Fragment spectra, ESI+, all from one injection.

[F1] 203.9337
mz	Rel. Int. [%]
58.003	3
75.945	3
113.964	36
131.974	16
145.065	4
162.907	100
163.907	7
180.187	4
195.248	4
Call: Likely inorganic or metal-containing ion. (p = 0.80). RT 5.8 min.

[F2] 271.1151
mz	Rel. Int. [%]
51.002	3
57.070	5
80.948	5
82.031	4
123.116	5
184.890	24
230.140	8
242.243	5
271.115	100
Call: By mass alone: 57.070 C4H9+. No formula scored well. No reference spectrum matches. RT 5.7 min.

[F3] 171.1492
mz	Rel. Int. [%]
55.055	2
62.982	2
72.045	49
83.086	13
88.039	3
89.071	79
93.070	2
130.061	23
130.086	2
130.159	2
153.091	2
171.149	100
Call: [M+H]+ of C9H18N2O; best candidate, uncertain: 3-Cyclohexyl-1,1-dimethylurea, CN(C)C(=O)NC1CCCCC1. (p = 0.53). RT 5.7 min.
Candidates for C9H18N2O [M+H]+, with the chance of each: 3-Cyclohexyl-1,1-dimethylurea, CN(C)C(=O)NC1CCCCC1: 0.53 | none of these: 0.47
Assigned peaks: 171.149 C9H19N2O+ precursor | 89.071 C3H9N2O+ loss of C6H10 | 83.086 C6H11+ loss of C3H8N2O | 72.045 C3H6NO+ loss of C6H13N

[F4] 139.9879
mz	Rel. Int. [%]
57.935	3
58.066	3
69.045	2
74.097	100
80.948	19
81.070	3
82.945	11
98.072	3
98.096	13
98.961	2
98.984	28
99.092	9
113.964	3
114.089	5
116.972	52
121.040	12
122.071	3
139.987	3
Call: No formula scored well. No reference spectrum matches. RT 5.7 min.

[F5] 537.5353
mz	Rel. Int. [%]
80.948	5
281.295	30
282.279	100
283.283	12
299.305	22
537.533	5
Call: [M+H]+ of C34H68N2O2; a weak lead is N-[2-(hexadecanoylamino)ethyl]hexadecanamide, CCCCCCCCCCCCCCCC(=O)NCCNC(=O)CCCCCCCCCCCCCCC or something close to it. Class: Fatty Acyls. (p = 0.68). RT 5.7 min.
Candidates for C34H68N2O2 [M+H]+, with the chance of each: N-[2-(hexadecanoylamino)ethyl]hexadecanamide, CCCCCCCCCCCCCCCC(=O)NCCNC(=O)CCCCCCCCCCCCCCC: 0.68 | none of these: 0.32
Assigned peaks: 537.533 C34H69N2O2+ precursor | 299.305 C18H39N2O+ | 282.279 C18H36NO+ | 281.295 C18H37N2+

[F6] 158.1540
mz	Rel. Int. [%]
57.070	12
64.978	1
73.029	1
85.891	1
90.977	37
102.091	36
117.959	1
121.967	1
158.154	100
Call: Likely formula C9H19NO ([M+H]+, ion C9H20NO+). (p = 0.99). RT 5.7 min.
Assigned peaks: 158.154 C9H20NO+ precursor | 102.091 C5H12NO+ loss of C4H8 | 57.070 C4H9+

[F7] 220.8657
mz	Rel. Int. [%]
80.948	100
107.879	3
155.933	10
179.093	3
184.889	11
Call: Likely inorganic or metal-containing ion. A better scan would help confirm this. (p = 0.78). RT 5.9 min.

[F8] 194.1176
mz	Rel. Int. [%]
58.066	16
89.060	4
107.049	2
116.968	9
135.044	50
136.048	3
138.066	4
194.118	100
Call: [M]+ of C11H16NO2; best candidate, uncertain: (4-carboxyphenyl)methyl-trimethylazanium, C[N+](C)(C)Cc1ccc(C(=O)O)cc1. (p = 0.56). RT 5.8 min.
Candidates for C11H16NO2 [M]+, with the chance of each: (4-carboxyphenyl)methyl-trimethylazanium, C[N+](C)(C)Cc1ccc(C(=O)O)cc1: 0.56 | (3-carboxyphenyl)methyl-trimethylazanium, C[N+](C)(C)Cc1cccc(C(=O)O)c1: 0.06 | none of these: 0.38
Assigned peaks: 194.118 C11H16NO2+ precursor | 135.044 C8H7O2+ loss of C3H9N | 107.049 C7H7O+ loss of C4H9NO | 58.066 C3H8N+

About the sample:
Sample origin: Leptospira
MS platform: Q Exactive
Preparation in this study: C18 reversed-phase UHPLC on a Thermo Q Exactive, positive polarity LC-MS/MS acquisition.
Run details: method: C18 RP-UHPLC Q Exactive positive mode
